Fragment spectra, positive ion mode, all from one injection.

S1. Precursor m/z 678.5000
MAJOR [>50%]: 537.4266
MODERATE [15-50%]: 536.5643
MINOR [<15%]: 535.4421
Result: Reads as inorganic or metal-containing ion. This scan alone may not settle the call. (p = 0.78). RT = 1089 s

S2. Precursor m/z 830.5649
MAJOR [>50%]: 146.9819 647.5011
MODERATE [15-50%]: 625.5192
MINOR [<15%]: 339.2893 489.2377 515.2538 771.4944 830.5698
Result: Likely formula C46H82NO8P ([M+Na]+, ion C46H82NNaO8P+). Class: Glycerophospholipids. (p = 0.78). RT = 1137 s.
Peak formulas, by exact mass: 830.5698 C46H82NNaO8P+ precursor | 771.4944 C43H73NaO8P+ (C3H9N lost) | 339.2893 C21H39O3+ | 146.9819 C2H5NaO4P+

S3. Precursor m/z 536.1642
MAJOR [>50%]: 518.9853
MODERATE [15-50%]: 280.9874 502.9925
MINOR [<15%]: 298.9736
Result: Reads as siloxane background ion. This scan alone may not settle the call. (p = 0.93). RT = 1112 s

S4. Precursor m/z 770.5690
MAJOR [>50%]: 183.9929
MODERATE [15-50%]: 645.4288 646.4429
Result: Best ion formula, uncertain: C43H81NO8P+. (p = 0.71). RT = 1094 s.
Peak formulas, by exact mass: 646.4429 C34H65NO8P+ | 183.9929 C7H5O4P+•

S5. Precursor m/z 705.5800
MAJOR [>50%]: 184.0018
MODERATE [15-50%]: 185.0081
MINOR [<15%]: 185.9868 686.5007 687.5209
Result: Best ion formula, uncertain: C40H82O7P+. This scan alone may not settle the call. RT = 1106 s

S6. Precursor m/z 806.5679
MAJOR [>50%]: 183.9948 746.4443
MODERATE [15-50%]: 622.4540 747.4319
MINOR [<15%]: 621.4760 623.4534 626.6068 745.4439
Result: Best ion formula, uncertain: C46H81NO8P+. Some main peaks are unassigned, so the spectrum may be mixed. RT = 1074 s

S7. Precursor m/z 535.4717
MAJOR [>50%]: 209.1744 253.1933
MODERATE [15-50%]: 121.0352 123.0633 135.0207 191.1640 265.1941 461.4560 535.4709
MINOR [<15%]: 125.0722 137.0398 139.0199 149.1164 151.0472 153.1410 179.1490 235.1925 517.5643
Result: Ion formula C34H63O4+; adduct and structure open. This scan alone may not settle the call. RT = 1084 s

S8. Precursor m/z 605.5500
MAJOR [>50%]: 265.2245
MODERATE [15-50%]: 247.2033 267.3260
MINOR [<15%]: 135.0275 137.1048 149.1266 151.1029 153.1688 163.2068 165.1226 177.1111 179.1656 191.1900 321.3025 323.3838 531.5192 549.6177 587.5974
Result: Ion formula C39H73O4+; adduct and structure open. This scan alone may not settle the call. Some main peaks are unassigned, so the spectrum may be mixed. RT = 1119 s

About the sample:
Species: Homo sapiens
Instrument: LTQ Velos ETD
Study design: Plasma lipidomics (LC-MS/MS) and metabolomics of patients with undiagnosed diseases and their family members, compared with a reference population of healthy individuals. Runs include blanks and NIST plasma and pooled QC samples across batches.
Method: LC-MS/MS lipidomics, positive mode
Clinical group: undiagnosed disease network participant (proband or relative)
Material: blood plasma
Title: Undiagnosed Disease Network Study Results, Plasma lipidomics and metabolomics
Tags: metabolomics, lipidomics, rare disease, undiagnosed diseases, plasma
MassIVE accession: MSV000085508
